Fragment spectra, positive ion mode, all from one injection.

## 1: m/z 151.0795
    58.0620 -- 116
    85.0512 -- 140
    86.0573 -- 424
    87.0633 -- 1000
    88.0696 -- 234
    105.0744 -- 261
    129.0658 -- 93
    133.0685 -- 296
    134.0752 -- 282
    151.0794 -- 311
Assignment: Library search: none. No formula scored well. Mass differences fit H2O to 133.0685, CH2O2 to 105.0744, CH2O2 + H2O to 87.0633.

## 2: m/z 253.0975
    54.0344 -- 137 <C3H4N+>
    57.0701 -- 135
    69.0447 -- 176 <C3H5N2+>
    122.0961 -- 221
    180.0810 -- 1000 <C13H10N+ loss of C2H3NO2>
    180.1739 -- 190
    182.0963 -- 230 <C13H12N+ loss of C2HNO2>
    203.1788 -- 146
    210.0909 -- 1000 <C14H12NO+ loss of HNCO>
    236.0765 -- 343
Assignment: Tentatively Oxcarbazepine, NC(=O)N1c2ccccc2CC(=O)c2ccccc21 (C15H12N2O2, [M+H]+). Likely class: Benzazepines.
Ranked candidates for C15H12N2O2 [M+H]+: Oxcarbazepine, NC(=O)N1c2ccccc2CC(=O)c2ccccc21, p=0.56 | Carbamazepine-10,11-epoxide, NC(=O)N1c2ccccc2C2OC2c2ccccc21, p=0.19 | not listed, p=0.25

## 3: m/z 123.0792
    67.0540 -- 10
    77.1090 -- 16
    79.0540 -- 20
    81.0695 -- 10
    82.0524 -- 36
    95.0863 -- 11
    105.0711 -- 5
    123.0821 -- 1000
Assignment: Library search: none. No formula scored well. Mass differences fit C2H2O to 81.0695. Low-mass fragments fit 81.0695 C6H9+, 79.0540 C6H7+, 67.0540 C5H7+.

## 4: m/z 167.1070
    81.0697 -- 306 <C6H9+ loss of C4H6O2>
    91.0550 -- 287 <C7H7+ loss of C3H8O2>
    105.0696 -- 231 <C8H9+ loss of C2H6O2>
    107.0857 -- 348 <C8H11+ loss of C2H4O2>
    121.1009 -- 280 <C9H13+ loss of CH2O2>
    123.1163 -- 352 <C9H15+ loss of CO2>
    125.0965 -- 496 <C8H13O+ loss of C2H2O>
    139.1137 -- 231
    149.0958 -- 409 <C10H13O+ loss of H2O>
    167.1063 -- 1000 <C10H15O2+ (precursor)>
Assignment: Ion C10H15O2+, likely [M+H]+ of C10H14O2; structure open.
Ranked candidates for C10H14O2 [M+H]+: Camphorquinone, CC12CCC(C(=O)C1=O)C2(C)C, p=0.47 | 8-Oxogeranial, CC(C=O)=CCCC(C)=CC=O, p=0.09 | 4,4-dimethylcyclohepta-2,5-diene-1-carboxylic acid, CC1(C)C=CCC(C(=O)O)C=C1, p=0.04 | not listed, p=0.40

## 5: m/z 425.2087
    96.0679 -- 151
    171.1180 -- 85
    190.0870 -- 227 <C11H12NO2+>
    251.0898 -- 202
    307.1539 -- 221 <C17H23O5+>
    351.1710 -- 1000 <C21H23N2O3+ loss of C3H6O2>
    352.1771 -- 84
    402.3575 -- 275
Assignment: [M+H]+ of C24H28N2O5; probably benazepril, CCOC(=O)C(CCc1ccccc1)NC1CCc2ccccc2N(CC(=O)O)C1=O or a near isomer. Likely class: Carboxylic acids and derivatives.
Ranked candidates for C24H28N2O5 [M+H]+: benazepril, CCOC(=O)C(CCc1ccccc1)NC1CCc2ccccc2N(CC(=O)O)C1=O, p=0.83 | not listed, p=0.17

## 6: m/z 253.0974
    69.0446 -- 70 <C3H5N2+>
    103.9559 -- 186
    113.1064 -- 97
    121.9661 -- 213
    126.8660 -- 225
    170.0735 -- 57
    180.0809 -- 1000 <C13H10N+ loss of C2H3NO2>
    210.0910 -- 500 <C14H12NO+ loss of HNCO>
    221.1178 -- 113
    236.0716 -- 140 <C15H10NO2+ loss of NH3>
Assignment: Tentatively Oxcarbazepine, NC(=O)N1c2ccccc2CC(=O)c2ccccc21 or a related isomer (C15H12N2O2, [M+H]+).
Ranked candidates for C15H12N2O2 [M+H]+: Oxcarbazepine, NC(=O)N1c2ccccc2CC(=O)c2ccccc21, p=0.39 | Carbamazepine-10,11-epoxide, NC(=O)N1c2ccccc2C2OC2c2ccccc21, p=0.13 | NC(=O)N1C2=CC3OC3C=C2C=Cc2ccccc21, p=0.11 | 3-Hydroxycarbamazepine, NC(=O)N1c2ccccc2C=Cc2ccc(O)cc21, p=0.04 | 4-hydroxybenzo[b][1]benzazepine-11-carboxamide, NC(=O)N1c2ccccc2C=Cc2c(O)cccc21, p=0.04 | not listed, p=0.29

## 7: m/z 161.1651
    60.0808 -- 442 <C3H10N+>
    70.0651 -- 127 <C4H8N+ loss of C4H13NO>
    72.0809 -- 1000 <C4H10N+ loss of C4H11NO>
    81.0697 -- 28
    102.0919 -- 32
    116.0706 -- 20
    116.1070 -- 800 <C6H14NO+ loss of C2H7N>
    159.1489 -- 90
    161.1647 -- 214 <C8H21N2O+ (precursor)>
Assignment: Tentatively 2-[2-(dimethylamino)ethoxy]-N,N-dimethylethanamine, CN(C)CCOCCN(C)C (C8H20N2O, [M+H]+). Likely class: Organonitrogen compounds.
Ranked candidates for C8H20N2O [M+H]+: 2-[2-(dimethylamino)ethoxy]-N,N-dimethylethanamine, CN(C)CCOCCN(C)C, p=0.65 | not listed, p=0.35

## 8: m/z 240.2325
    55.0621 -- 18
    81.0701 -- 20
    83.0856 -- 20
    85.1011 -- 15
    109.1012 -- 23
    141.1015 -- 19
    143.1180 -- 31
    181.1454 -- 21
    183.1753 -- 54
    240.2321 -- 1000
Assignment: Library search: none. No formula scored well. Low-mass fragments fit 109.1012 C8H13+, 85.1011 C6H13+, 83.0856 C6H11+, 81.0701 C6H9+.

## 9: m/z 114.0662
    72.0444 -- 6 <C3H6NO+ loss of CH2N2>
    86.0712 -- 70 <C3H8N3+ loss of CO>
    114.0662 -- 1000 <C4H8N3O+ (precursor)>
Assignment: Tentatively Creatinine, CN1CC(=O)NC1=N (C4H7N3O, [M+H]+).
Ranked candidates for C4H7N3O [M+H]+: Creatinine, CN1CC(=O)NC1=N, p=0.68 | not listed, p=0.32

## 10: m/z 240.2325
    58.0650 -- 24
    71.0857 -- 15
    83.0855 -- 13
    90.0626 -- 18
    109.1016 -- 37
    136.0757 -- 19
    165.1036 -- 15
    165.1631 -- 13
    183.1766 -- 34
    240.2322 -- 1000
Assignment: Best ion formula, uncertain: C15H30NO+.

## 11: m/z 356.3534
    58.0649 -- 35 <C3H8N+>
    73.0467 -- 185
    88.0757 -- 48 <C4H10NO+>
    89.0593 -- 26
    106.0860 -- 42 <C4H12NO2+>
    122.0973 -- 72 <C8H12N+>
    266.9987 -- 68
    319.2142 -- 42
    338.3423 -- 152 <C22H44NO+ loss of H2O>
    356.3526 -- 1000 <C22H46NO2+ (precursor)>
Assignment: Best ion formula, uncertain: C22H46NO2+.
Ranked candidates for C22H45NO2 [M+H]+: n-oleyldiethanolamine, CCCCCCCCC=CCCCCCCCCN(CCO)CCO, p=0.11 | 6-(hexadecylamino)hexanoic acid, CCCCCCCCCCCCCCCCNCCCCCC(=O)O, p=0.07 | N-butyl-12-hydroxyoctadecanamide, CCCCCCC(O)CCCCCCCCCCC(=O)NCCCC, p=0.05 | not listed, p=0.77

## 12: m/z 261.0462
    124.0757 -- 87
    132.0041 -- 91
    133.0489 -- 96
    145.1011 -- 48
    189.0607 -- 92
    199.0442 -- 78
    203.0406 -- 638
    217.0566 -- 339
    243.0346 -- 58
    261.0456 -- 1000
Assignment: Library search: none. Formula candidates: C9H14N2O3PS+ (62% of fragment height); C10H14ClN2O2S+ (54% of fragment height); C7H9N4O7+ (58% of fragment height). The first would be C9H13N2O3PS as [M+H]+. Mass differences fit CO2 to 217.0566, C5H7NO3 to 132.0041.

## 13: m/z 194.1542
    70.0651 -- 33 <C4H8N+>
    89.0596 -- 23
    107.0498 -- 38 <C7H7O+ loss of C5H13N>
    122.0966 -- 95 <C8H12N+ loss of C4H8O>
    123.1043 -- 24
    135.1162 -- 29 <C10H15+ loss of C2H5NO>
    156.0662 -- 47
    164.1411 -- 26
    176.1455 -- 108
    194.1538 -- 1000 <C12H20NO+ (precursor)>
Assignment: Ion C12H20NO+, likely [M+H]+ of C12H19NO; structure open.
Ranked candidates for C12H19NO [M+H]+: Etafedrine, CCN(C)C(C)C(O)c1ccccc1, p=0.30 | 1-azatricyclo[6.3.2.04,13]tridec-6-en-12-ol, OC1C2C3C=CCC2CCN1CCC3, p=0.05 | 1-but-3-ynyl-3,5,6,7,8,8a-hexahydro-2H-indolizin-1-ol, C#CCCC1(O)CCN2CCCCC21, p=0.05 | not listed, p=0.60

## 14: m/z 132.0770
    58.0651 -- 29 <C3H8N+ loss of CH2N2O2>
    72.0810 -- 110
    74.0604 -- 21 <C3H8NO+ loss of CH2N2O>
    90.0551 -- 250 <C3H8NO2+ loss of CH2N2>
    91.0292 -- 23
    114.0662 -- 75 <C4H8N3O+ loss of H2O>
    120.0558 -- 40
    132.0767 -- 1000 <C4H10N3O2+ (precursor)>
Assignment: Tentatively Creatine, CN(CC(=O)O)C(=N)N (C4H9N3O2, [M+H]+). Likely class: Carboxylic acids and derivatives.
Ranked candidates: Creatine, CN(CC(=O)O)C(=N)N as [M+H]+, p=0.53 | 5,6-Dihydrouracil, O=C1CCNC(=O)N1 as [M+NH4]+, p=0.07 | not listed, p=0.40

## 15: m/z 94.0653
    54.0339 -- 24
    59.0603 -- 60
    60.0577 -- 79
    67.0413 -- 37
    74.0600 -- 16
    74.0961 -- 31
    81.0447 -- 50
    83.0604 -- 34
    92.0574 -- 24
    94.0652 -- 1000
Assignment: Ion C6H8N+, likely [M+H]+ of C6H7N; structure open.

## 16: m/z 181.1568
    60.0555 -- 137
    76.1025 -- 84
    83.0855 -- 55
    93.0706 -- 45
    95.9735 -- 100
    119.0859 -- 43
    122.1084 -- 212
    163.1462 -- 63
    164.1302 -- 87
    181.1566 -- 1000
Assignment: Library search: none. No formula scored well. Mass differences fit NH3 to 164.1302, H2O to 163.1462. Low-mass fragments fit 83.0855 C6H11+.

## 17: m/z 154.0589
    59.0737 -- 52
    110.0597 -- 49
    110.0968 -- 14
    136.0482 -- 1000 <C4H7N3NaO+ loss of H2O>
    154.0584 -- 135 <C4H9N3NaO2+ (precursor)>
Assignment: Ion C4H9N3NaO2+, likely [M+Na]+ of C4H9N3O2; structure open. Likely class: Carboxylic acids and derivatives.
Ranked candidates for C4H9N3O2 [M+Na]+: Creatine, CN(CC(=O)O)C(=N)N, p=0.41 | not listed, p=0.59

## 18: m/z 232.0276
    59.0600 -- 29
    110.0601 -- 264 <C6H8NO+>
    118.0652 -- 64 <C8H8N+>
    132.0810 -- 48
    147.0802 -- 82
    152.0702 -- 1000 <C8H10NO2+ loss of SO3>
    232.0283 -- 75 <C8H10NO5S+ (precursor)>
Assignment: Tentatively Paracetamol sulfate, CC(=O)Nc1ccc(OS(=O)(=O)O)cc1 (C8H9NO5S, [M+H]+). Likely class: Organic sulfuric acids and derivatives.
Ranked candidates for C8H9NO5S [M+H]+: Paracetamol sulfate, CC(=O)Nc1ccc(OS(=O)(=O)O)cc1, p=0.66 | not listed, p=0.34

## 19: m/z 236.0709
    89.0594 -- 38
    174.0919 -- 100
    178.1707 -- 14
    179.0718 -- 18
    180.0806 -- 1000 <C13H10N+ loss of C2O2>
    192.1019 -- 14
    218.1531 -- 61
Assignment: Ion C15H10NO2+, likely [M+H]+ of C15H9NO2; structure open.

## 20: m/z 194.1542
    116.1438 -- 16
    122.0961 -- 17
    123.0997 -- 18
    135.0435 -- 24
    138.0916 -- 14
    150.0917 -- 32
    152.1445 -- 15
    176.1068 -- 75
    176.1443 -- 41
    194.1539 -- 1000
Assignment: Ion C12H20NO+, likely [M+H]+ of C12H19NO; structure open.

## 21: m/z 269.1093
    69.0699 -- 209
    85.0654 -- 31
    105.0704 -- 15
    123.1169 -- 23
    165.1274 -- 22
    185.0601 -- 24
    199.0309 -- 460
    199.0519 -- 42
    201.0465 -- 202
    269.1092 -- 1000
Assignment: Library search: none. No formula scored well. Mass differences fit C5H8 to 201.0465. Low-mass fragments fit 69.0699 C5H9+.

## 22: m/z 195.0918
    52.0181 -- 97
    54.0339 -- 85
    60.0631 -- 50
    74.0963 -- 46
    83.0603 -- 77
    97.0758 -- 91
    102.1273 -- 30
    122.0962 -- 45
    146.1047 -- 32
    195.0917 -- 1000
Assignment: Composition C13H11N2+; not identified further.

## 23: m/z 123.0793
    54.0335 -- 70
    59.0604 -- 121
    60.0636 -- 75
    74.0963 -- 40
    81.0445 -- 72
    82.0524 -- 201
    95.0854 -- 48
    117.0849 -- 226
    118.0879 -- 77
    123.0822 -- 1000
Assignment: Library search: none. No formula scored well. Low-mass fragments fit 95.0854 C7H11+, 81.0445 C4H5N2+, 74.0963 C4H12N+, 54.0335 C3H4N+.

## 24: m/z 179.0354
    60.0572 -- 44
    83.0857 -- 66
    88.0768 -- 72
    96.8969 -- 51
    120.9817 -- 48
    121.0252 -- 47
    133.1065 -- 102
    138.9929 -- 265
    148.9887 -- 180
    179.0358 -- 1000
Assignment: Likely iron adduct ion: FeC3H13N3O2+.

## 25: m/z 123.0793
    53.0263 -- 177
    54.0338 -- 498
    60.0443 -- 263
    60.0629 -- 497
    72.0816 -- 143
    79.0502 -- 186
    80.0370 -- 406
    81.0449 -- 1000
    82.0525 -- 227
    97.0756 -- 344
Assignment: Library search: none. No formula scored well. Low-mass fragments fit 81.0449 C4H5N2+, 54.0338 C3H4N+.

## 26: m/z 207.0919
    54.0340 -- 11 <C3H4N+>
    86.0960 -- 5
    138.0904 -- 7
    147.1164 -- 6
    151.1130 -- 7
    153.0693 -- 6 <C12H9+ loss of C2H2N2>
    180.0813 -- 40 <C13H10N+ loss of HCN>
    190.0654 -- 48 <C14H8N+ loss of NH3>
    204.1292 -- 10
    207.0916 -- 1000 <C14H11N2+ (precursor)>
Assignment: Ion C14H11N2+, likely [M+H]+ of C14H10N2; structure open.
Ranked candidates for C14H10N2 [M+H]+: Phenanthrene-9,10-diimine, N=C1C(=N)c2ccccc2-c2ccccc21, p=0.46 | anthracene-9,10-diimine, N=C1c2ccccc2C(=N)c2ccccc21, p=0.10 | not listed, p=0.44

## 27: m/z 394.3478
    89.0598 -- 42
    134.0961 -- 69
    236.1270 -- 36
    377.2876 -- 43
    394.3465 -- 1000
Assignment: Tentatively DODPA, CC(C)(C)CC(C)(C)c1ccc(Nc2ccc(C(C)(C)CC(C)(C)C)cc2)cc1 (C28H43N, [M+H]+).

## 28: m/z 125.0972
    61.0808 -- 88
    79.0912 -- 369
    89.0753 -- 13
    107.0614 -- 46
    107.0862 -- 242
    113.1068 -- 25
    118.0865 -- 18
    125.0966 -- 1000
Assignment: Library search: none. No formula scored well. Mass differences fit H2O to 107.0862, CH2O2 to 79.0912, CH2O2 + H2O to 61.0808. Low-mass fragments fit 107.0862 C8H11+.

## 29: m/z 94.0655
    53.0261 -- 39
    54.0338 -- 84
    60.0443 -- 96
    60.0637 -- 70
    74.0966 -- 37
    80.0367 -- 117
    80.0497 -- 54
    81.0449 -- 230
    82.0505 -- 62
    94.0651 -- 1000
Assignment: Best ion formula, uncertain: C6H8N+.

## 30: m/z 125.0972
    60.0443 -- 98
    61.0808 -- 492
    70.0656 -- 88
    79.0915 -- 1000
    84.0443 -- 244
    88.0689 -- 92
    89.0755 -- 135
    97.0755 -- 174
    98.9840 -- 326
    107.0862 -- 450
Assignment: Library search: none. No formula scored well. Mass differences fit H2O to 107.0862, 2 H2O to 89.0755, CH2O2 to 79.0915, CH2O2 + H2O to 61.0808. Low-mass fragments fit 107.0862 C8H11+, 70.0656 C4H8N+.

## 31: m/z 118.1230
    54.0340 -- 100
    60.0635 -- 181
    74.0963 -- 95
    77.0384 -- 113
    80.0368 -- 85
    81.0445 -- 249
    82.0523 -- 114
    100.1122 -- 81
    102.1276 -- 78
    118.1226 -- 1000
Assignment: Best ion formula, uncertain: C6H16NO+.

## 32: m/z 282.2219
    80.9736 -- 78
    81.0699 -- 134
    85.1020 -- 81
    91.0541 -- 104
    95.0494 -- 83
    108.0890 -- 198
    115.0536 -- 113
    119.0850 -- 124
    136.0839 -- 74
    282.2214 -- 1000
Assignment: Best ion formula, uncertain: C20H28N+.

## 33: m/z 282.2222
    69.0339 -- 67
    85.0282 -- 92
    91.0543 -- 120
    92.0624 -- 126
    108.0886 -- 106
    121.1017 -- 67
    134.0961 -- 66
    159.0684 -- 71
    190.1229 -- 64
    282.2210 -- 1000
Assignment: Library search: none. No formula scored well. Low-mass fragments fit 134.0961 C9H12N+, 121.1017 C9H13+, 91.0543 C7H7+, 69.0339 C4H5O+.

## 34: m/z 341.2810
    72.0445 -- 172 <C3H6NO+>
    80.0498 -- 193 <C5H6N+>
    83.0855 -- 78 <C6H11+>
    89.0596 -- 96
    95.0856 -- 130 <C7H11+>
    100.1118 -- 431 <C6H14N+>
    106.0479 -- 153
    172.1113 -- 157 <C12H14N+>
    198.1851 -- 931 <C12H24NO+>
    216.1958 -- 1000 <C12H26NO2+>
Assignment: [M+H]+ of C19H36N2O3; probably CUDA (internal standard), O=C(O)CCCCCCCCCCCNC(=O)NC1CCCCC1 or a near isomer. Likely class: Fatty Acyls.
Ranked candidates for C19H36N2O3 [M+H]+: CUDA (internal standard), O=C(O)CCCCCCCCCCCNC(=O)NC1CCCCC1, p=0.87 | not listed, p=0.13
